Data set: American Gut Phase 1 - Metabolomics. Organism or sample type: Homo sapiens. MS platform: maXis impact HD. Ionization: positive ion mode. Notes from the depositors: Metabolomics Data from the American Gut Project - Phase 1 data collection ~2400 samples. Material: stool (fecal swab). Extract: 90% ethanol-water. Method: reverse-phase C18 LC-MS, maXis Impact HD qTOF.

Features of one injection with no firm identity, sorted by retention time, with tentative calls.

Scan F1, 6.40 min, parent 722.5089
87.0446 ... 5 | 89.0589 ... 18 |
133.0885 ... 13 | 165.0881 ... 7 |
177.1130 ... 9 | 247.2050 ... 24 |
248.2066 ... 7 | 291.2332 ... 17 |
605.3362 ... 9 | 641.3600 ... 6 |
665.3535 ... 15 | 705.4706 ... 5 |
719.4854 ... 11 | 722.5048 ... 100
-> Best ion formula, uncertain: C37H72NO12+.

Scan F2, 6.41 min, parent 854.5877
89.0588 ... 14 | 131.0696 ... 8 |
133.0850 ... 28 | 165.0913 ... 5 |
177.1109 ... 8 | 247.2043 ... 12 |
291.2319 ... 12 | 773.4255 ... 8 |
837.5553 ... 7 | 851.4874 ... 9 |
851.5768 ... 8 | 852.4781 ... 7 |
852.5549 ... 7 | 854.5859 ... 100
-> Best ion formula, uncertain: C43H84NO15+. A better scan would help confirm this.
Chance of each structure for C43H80O15 [M+NH4]+: CCCCCCCCCc1ccc(OCCOCCOCCOCCOCCOCCOCCOCCOCCOCCOCCOCCOCCOCCO)cc1 29% | something else 71%

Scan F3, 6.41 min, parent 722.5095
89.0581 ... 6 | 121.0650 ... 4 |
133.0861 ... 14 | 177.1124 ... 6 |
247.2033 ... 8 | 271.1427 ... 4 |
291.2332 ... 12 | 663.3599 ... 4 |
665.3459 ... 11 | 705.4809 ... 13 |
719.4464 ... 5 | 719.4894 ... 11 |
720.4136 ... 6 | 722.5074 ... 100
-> Ion formula C37H72NO12+; adduct and structure open. A better scan would help confirm this.

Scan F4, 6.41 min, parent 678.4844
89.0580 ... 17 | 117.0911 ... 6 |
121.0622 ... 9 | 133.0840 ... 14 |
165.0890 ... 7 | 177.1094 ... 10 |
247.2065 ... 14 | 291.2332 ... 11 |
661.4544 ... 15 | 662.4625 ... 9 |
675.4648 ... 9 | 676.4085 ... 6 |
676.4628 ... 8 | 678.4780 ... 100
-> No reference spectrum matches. No formula scored well. Precursor loses NH3 to 661.4544. Small ions: 117.0911 C6H13O2+.

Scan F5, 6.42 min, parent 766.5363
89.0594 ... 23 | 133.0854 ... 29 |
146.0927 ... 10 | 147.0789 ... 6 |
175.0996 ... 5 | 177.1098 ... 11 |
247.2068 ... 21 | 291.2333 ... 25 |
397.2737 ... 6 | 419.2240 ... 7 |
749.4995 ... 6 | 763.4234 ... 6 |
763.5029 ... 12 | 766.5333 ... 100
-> Best ion formula, uncertain: C39H76NO13+.

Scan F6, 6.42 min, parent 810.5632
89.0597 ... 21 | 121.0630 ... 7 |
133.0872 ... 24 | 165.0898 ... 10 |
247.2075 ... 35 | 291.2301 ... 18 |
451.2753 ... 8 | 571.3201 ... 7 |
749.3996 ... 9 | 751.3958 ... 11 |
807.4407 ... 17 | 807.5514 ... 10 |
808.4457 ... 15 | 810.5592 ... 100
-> Best ion formula, uncertain: C45H81NO9P+. A better scan would help confirm this.

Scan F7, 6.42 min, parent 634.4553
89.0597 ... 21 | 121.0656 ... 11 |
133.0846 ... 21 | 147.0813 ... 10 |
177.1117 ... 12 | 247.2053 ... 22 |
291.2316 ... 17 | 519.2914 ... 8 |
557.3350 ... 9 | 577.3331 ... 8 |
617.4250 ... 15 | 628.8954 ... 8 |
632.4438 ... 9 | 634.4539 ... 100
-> Best ion formula, uncertain: C33H64NO10+.

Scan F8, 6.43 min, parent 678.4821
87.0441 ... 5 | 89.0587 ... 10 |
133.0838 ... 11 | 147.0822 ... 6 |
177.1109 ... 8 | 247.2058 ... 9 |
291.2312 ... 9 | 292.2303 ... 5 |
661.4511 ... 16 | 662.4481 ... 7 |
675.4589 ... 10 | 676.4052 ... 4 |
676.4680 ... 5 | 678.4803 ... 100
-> Ion formula C35H68NO11+; adduct and structure open. A better scan would help confirm this.

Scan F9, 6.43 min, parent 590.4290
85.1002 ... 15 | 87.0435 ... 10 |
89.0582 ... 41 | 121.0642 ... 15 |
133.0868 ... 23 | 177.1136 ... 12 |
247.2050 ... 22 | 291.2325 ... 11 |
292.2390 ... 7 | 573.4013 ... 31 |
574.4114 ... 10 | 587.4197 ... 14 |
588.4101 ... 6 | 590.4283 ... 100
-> Best ion formula, uncertain: C31H60NO9+.

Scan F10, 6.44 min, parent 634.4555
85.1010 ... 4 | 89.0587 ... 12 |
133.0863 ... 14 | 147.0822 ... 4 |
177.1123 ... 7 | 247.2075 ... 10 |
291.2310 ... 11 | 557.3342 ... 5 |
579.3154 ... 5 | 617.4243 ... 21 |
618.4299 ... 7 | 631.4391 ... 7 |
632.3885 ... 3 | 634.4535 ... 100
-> Tentatively Nonoxynol-9, CCCCCCCCCc1ccc(OCCOCCOCCOCCOCCOCCOCCOCCOCCO)cc1 (C33H60O10, [M+NH4]+).
Chance of each structure for C33H60O10 [M+NH4]+: Nonoxynol-9, CCCCCCCCCc1ccc(OCCOCCOCCOCCOCCOCCOCCOCCOCCO)cc1 58% | something else 42%

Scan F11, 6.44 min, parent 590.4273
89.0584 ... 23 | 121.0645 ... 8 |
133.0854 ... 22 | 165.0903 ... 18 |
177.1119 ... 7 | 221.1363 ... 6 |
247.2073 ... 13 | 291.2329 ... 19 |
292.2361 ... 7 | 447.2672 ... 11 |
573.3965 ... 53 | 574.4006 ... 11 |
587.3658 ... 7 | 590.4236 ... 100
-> Tentatively CCCCCCCCCc1ccc(OCCOCCOCCOCCOCCOCCOCCOCCO)cc1 (C31H56O9, [M+NH4]+). A better scan would help confirm this.
Chance of each structure for C31H56O9 [M+NH4]+: CCCCCCCCCc1ccc(OCCOCCOCCOCCOCCOCCOCCOCCO)cc1 66% | something else 34%

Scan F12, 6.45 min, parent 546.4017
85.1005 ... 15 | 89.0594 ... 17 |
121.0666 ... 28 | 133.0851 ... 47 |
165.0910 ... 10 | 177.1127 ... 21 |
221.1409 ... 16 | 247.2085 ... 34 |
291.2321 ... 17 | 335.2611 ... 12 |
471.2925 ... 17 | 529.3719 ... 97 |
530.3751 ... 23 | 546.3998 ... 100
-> [M+NH4]+ of C29H52O8; a weak lead is CCCCCCCCCc1ccc(OCCOCCOCCOCCOCCOCCOCCO)cc1 or something close to it.
Chance of each structure for C29H52O8 [M+NH4]+: CCCCCCC(C)(C)c1ccc(OCCOCCOCCOCCOCCOCCOCCO)cc1 21% | CCCCCCCCCc1ccc(OCCOCCOCCOCCOCCOCCOCCO)cc1 12% | something else 67%

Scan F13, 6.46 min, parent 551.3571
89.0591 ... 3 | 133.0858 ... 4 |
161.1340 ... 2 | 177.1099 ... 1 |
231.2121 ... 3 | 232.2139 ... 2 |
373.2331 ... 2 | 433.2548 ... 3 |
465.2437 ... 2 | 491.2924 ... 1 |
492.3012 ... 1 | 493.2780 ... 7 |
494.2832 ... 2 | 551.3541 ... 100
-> Best ion formula, uncertain: C31H51O8+. A better scan would help confirm this.

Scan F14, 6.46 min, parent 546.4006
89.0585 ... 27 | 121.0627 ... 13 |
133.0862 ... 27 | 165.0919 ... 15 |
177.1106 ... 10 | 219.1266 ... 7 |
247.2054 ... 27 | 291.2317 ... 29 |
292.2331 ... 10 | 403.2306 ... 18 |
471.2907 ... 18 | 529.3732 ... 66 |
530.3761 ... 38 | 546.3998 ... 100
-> [M+NH4]+ of C29H52O8; a weak lead is CCCCCCCCCc1ccc(OCCOCCOCCOCCOCCOCCOCCO)cc1 or something close to it.
Chance of each structure for C29H52O8 [M+NH4]+: CCCCCCC(C)(C)c1ccc(OCCOCCOCCOCCOCCOCCOCCO)cc1 21% | CCCCCCCCCc1ccc(OCCOCCOCCOCCOCCOCCOCCO)cc1 12% | something else 67%

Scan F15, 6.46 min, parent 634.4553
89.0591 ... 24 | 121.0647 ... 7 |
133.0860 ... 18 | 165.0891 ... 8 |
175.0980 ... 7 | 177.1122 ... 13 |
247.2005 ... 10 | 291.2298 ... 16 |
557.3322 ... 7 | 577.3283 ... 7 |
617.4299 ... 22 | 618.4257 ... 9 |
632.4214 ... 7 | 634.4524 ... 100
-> Best ion formula, uncertain: C33H64NO10+.

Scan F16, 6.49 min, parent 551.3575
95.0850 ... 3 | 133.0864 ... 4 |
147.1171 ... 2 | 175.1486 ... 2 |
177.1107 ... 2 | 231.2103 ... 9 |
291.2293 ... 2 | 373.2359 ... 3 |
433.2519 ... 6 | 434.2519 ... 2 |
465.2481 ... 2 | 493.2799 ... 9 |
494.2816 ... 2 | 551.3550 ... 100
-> Best ion formula, uncertain: C31H51O8+. A better scan would help confirm this.

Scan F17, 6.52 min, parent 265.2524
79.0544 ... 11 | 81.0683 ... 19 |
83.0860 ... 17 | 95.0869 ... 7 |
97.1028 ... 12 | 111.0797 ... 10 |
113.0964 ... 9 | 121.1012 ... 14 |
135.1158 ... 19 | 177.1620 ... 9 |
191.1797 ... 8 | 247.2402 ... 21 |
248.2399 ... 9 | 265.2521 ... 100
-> C18H33O+; most likely C18H34O2 as [M+H-H2O]+. No structure assigned. Likely class: Fatty Acyls.

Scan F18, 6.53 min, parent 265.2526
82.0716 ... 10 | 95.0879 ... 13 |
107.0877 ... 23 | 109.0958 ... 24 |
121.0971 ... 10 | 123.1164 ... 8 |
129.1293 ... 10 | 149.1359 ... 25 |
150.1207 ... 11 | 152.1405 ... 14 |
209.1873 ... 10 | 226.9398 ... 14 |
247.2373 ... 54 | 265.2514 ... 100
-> Ion formula C18H33O+; adduct and structure open. Some main peaks are unassigned, so the spectrum may be mixed.

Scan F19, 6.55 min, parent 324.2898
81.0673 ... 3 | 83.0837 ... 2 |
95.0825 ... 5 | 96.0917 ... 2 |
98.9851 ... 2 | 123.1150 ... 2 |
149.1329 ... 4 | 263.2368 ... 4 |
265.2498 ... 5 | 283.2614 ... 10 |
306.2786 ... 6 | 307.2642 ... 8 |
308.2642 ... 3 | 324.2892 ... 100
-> Ion formula C20H38NO2+; adduct and structure open. A better scan would help confirm this.

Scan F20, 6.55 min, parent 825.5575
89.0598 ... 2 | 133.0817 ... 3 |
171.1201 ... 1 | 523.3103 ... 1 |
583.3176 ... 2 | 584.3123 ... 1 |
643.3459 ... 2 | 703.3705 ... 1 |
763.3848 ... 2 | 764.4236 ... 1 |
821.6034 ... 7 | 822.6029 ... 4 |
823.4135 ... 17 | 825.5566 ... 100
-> Best ion formula, uncertain: C40H82NaO15+. Another ion of the same compound would help confirm this.

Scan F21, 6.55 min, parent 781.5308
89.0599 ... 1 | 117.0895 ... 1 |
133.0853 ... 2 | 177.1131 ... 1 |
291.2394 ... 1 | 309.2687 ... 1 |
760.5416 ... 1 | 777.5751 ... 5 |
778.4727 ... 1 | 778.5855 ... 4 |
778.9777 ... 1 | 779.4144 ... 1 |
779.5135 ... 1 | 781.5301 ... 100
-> Best ion formula, uncertain: C38H78NaO14+. Another ion of the same compound would help confirm this.

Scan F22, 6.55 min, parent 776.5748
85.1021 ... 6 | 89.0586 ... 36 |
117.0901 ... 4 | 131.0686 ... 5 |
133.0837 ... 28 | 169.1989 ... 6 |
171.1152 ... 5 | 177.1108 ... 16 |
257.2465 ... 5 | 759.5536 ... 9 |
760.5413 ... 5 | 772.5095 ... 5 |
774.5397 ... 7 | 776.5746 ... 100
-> Best ion formula, uncertain: C38H82NO14+. A better scan would help confirm this.

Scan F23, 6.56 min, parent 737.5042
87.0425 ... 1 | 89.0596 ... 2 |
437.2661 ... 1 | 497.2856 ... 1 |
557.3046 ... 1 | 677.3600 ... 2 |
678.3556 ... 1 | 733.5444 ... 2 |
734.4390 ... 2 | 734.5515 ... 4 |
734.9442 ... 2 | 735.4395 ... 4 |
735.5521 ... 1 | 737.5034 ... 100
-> Best ion formula, uncertain: C36H74NaO13+. Another ion of the same compound would help confirm this.

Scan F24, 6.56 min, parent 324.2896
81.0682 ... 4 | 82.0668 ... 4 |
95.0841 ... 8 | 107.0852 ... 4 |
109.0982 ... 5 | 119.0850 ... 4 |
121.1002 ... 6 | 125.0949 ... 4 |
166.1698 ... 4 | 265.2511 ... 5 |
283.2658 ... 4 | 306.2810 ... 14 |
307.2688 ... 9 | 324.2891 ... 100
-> Ion formula C20H38NO2+; adduct and structure open.

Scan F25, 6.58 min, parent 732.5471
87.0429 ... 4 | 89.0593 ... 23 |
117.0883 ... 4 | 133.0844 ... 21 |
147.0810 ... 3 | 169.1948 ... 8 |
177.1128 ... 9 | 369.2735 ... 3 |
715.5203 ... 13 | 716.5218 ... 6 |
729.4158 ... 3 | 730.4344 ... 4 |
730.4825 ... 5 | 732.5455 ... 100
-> Best ion formula, uncertain: C36H78NO13+. A better scan would help confirm this.

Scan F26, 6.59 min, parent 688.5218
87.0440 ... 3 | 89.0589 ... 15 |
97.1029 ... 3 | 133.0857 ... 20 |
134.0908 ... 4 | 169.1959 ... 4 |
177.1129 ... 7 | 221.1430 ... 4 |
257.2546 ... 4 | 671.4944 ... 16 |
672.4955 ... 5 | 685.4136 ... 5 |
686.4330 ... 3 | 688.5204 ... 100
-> C34H74NO12+; most likely C34H70O12 as [M+NH4]+. No structure assigned. Likely class: Organooxygen compounds. A better scan would help confirm this.
Chance of each structure for C34H70O12 [M+NH4]+: CCCCCCCCCCCCOCCOCCOCCOCCOCCOCCOCCOCCOCCOCCOCCO 31% | CCCCCCCCCOCCOCCOCCOCCOCCOCCOCCOCCOCCOCCOCCOCCC 10% | CCCCCCOCCOCCOCCOCCOCCOCCOCCOCCOCCOCCOCCOCCCCCC 3% | CCCCCCCOCCOCCOCCOCCOCCOCCOCCOCCOCCOCCOCCOCCCCC 3% | something else 53%

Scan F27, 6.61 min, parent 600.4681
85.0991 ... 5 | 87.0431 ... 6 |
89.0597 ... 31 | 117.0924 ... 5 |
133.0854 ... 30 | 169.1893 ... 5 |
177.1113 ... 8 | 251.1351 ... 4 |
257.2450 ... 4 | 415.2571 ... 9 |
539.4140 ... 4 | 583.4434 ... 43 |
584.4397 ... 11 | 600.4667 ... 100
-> Likely Polidocanol, CCCCCCCCCCCCOCCOCCOCCOCCOCCOCCOCCOCCOCCO or a close isomer (C30H62O10, [M+NH4]+).
Chance of each structure for C30H62O10 [M+NH4]+: Polidocanol, CCCCCCCCCCCCOCCOCCOCCOCCOCCOCCOCCOCCOCCO 77% | something else 23%

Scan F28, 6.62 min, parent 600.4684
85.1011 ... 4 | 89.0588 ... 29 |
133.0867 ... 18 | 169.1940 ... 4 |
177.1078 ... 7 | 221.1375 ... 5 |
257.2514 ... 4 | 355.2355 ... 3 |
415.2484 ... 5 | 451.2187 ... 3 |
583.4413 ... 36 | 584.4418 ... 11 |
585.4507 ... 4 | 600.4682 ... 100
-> Likely Polidocanol, CCCCCCCCCCCCOCCOCCOCCOCCOCCOCCOCCOCCOCCO or a close isomer (C30H62O10, [M+NH4]+).
Chance of each structure for C30H62O10 [M+NH4]+: Polidocanol, CCCCCCCCCCCCOCCOCCOCCOCCOCCOCCOCCOCCOCCO 73% | something else 27%

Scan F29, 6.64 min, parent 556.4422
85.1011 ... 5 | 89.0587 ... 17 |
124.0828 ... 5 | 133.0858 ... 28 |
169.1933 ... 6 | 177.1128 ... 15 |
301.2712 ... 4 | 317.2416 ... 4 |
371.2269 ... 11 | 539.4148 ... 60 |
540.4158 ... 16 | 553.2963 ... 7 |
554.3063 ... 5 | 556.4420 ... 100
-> [M+NH4]+ of C28H58O9; a weak lead is Octaethylene glycol monododecyl ether, CCCCCCCCCCCCOCCOCCOCCOCCOCCOCCOCCOCCO or something close to it.
Chance of each structure for C28H58O9 [M+NH4]+: Octaethylene glycol monododecyl ether, CCCCCCCCCCCCOCCOCCOCCOCCOCCOCCOCCOCCO 61% | something else 39%
